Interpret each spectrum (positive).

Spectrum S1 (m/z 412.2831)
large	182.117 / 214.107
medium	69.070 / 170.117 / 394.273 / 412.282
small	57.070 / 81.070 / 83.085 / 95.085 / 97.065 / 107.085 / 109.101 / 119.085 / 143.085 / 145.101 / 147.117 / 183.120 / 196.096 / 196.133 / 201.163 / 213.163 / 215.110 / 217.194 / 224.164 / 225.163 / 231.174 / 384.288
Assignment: Composition C26H38NO3+; not identified further. Likely class: Prenol lipids. Observed at 554 s.
Peaks:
57.070 = C4H9+
69.070 = C5H9+
81.070 = C6H9+
83.085 = C6H11+
95.085 = C7H11+
97.065 = C6H9O+
107.085 = C8H11+
109.101 = C8H13+
119.085 = C9H11+
143.085 = C11H11+
145.101 = C11H13+
147.117 = C11H15+
170.117 = C9H16NO2+
182.117 = C10H16NO2+
196.096 = C10H14NO3+
196.133 = C11H18NO2+
201.163 = C15H21+
213.163 = C16H21+
217.194 = C16H25+
224.164 = C13H22NO2+
225.163 = C17H21+
231.174 = C16H23O+
384.288 = C25H38NO2+ loss of CO
394.273 = C26H36NO2+ loss of H2O
412.282 = precursor

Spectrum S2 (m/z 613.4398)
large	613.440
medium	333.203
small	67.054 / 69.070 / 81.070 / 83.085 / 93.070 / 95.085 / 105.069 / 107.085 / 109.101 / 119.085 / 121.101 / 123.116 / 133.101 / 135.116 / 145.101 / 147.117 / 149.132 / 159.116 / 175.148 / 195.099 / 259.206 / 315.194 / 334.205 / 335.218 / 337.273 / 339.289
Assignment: Low-mass fragments fit 159.116 C12H15+, 149.132 C11H17+, 147.117 C11H15+, 145.101 C11H13+, 135.116 C10H15+, 133.101 C10H13+, 123.116 C9H15+, 119.085 C9H11+, 109.101 C8H13+, 107.085 C8H11+, 105.069 C8H9+, 95.085 C7H11+, 93.070 C7H9+, 83.085 C6H11+, 81.070 C6H9+, 69.070 C5H9+, 67.054 C5H7+. No formula scored well. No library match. Observed at 551 s.

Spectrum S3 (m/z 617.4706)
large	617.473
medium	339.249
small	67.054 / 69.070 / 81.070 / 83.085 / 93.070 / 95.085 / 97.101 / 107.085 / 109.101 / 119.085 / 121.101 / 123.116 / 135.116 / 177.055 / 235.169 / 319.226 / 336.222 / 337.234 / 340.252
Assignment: Tentative composition C36H66NaO6+. This scan alone may not settle the call. Observed at 553 s.
Peaks:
67.054 = C5H7+
69.070 = C5H9+
81.070 = C6H9+
83.085 = C6H11+
95.085 = C7H11+
107.085 = C8H11+
109.101 = C8H13+
123.116 = C9H15+
235.169 = C15H23O2+
319.226 = C20H31O3+
337.234 = C18H34NaO4+
339.249 = C18H36NaO4+
617.473 = precursor

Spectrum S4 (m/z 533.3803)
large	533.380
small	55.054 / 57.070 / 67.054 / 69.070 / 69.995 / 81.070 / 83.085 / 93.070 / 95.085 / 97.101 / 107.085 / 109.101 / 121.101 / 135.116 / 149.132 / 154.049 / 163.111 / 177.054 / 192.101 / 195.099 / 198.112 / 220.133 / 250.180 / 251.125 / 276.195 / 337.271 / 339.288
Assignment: C32H53O6+; most likely C32H52O6 as [M+H]+. No structure assigned. This scan alone may not settle the call. Observed at 553 s.
Peaks:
55.054 = C4H7+
57.070 = C4H9+
67.054 = C5H7+
69.070 = C5H9+
81.070 = C6H9+
83.085 = C6H11+
93.070 = C7H9+
95.085 = C7H11+
97.101 = C7H13+
107.085 = C8H11+
109.101 = C8H13+
135.116 = C10H15+
149.132 = C11H17+
163.111 = C11H15O+
177.054 = C10H9O3+
339.288 = C21H39O3+
533.380 = precursor

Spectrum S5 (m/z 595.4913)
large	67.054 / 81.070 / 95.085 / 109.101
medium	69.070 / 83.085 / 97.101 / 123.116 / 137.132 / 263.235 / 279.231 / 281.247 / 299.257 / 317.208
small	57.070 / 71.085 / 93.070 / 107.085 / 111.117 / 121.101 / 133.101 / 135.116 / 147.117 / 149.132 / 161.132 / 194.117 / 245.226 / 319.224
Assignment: Tentative composition C36H67O6+. Observed at 553 s.
Peaks:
57.070 = C4H9+
67.054 = C5H7+
69.070 = C5H9+
71.085 = C5H11+
81.070 = C6H9+
83.085 = C6H11+
93.070 = C7H9+
95.085 = C7H11+
97.101 = C7H13+
107.085 = C8H11+
109.101 = C8H13+
111.117 = C8H15+
123.116 = C9H15+
133.101 = C10H13+
135.116 = C10H15+
137.132 = C10H17+
147.117 = C11H15+
149.132 = C11H17+
161.132 = C12H17+
245.226 = C18H29+
279.231 = C18H31O2+
281.247 = C18H33O2+
299.257 = C18H35O3+

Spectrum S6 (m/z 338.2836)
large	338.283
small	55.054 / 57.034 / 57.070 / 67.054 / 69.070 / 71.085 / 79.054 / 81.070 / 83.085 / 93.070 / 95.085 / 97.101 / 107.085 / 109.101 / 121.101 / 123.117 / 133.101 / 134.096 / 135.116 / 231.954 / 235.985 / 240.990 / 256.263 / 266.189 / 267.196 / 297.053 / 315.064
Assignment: Low-mass fragments fit 135.116 C10H15+, 134.096 C9H12N+, 133.101 C10H13+, 123.117 C9H15+, 109.101 C8H13+, 107.085 C8H11+, 97.101 C7H13+, 95.085 C7H11+, 93.070 C7H9+, 83.085 C6H11+, 81.070 C6H9+, 79.054 C6H7+, 71.085 C5H11+, 69.070 C5H9+, 67.054 C5H7+, 57.070 C4H9+, 57.034 C3H5O+, 55.054 C4H7+. No formula scored well. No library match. Observed at 552 s.

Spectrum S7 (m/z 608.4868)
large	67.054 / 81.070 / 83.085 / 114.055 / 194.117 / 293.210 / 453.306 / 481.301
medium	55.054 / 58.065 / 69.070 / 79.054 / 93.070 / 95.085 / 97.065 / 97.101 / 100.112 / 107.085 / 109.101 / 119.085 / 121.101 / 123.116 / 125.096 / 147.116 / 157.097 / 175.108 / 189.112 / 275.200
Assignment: Low-mass fragments fit 157.097 C7H13N2O2+, 147.116 C11H15+, 125.096 C8H13O+, 123.116 C9H15+, 119.085 C9H11+, 114.055 C5H8NO2+, 109.101 C8H13+, 107.085 C8H11+, 100.112 C6H14N+, 97.101 C7H13+, 97.065 C6H9O+, 95.085 C7H11+, 93.070 C7H9+, 83.085 C6H11+, 81.070 C6H9+, 79.054 C6H7+, 69.070 C5H9+, 67.054 C5H7+, 58.065 C3H8N+, 55.054 C4H7+. No formula scored well. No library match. Observed at 551 s.

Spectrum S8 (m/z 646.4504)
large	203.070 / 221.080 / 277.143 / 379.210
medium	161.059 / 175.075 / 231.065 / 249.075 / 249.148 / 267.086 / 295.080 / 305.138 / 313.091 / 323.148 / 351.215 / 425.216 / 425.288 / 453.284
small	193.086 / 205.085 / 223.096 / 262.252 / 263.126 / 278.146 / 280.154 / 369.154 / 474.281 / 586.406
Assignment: No formula scored well. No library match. Observed at 552 s.

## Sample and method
Organism or sample type: Alternaria
Acquired on: Q Exactive
Study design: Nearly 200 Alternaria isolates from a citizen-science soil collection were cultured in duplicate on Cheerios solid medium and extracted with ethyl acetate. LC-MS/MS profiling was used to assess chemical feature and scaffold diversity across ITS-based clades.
Extract: ethyl acetate
Time: 3 weeks
Method: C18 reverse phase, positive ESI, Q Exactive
Material: fungal culture extract
Project: Chemical and Genetic Fungal Diversity
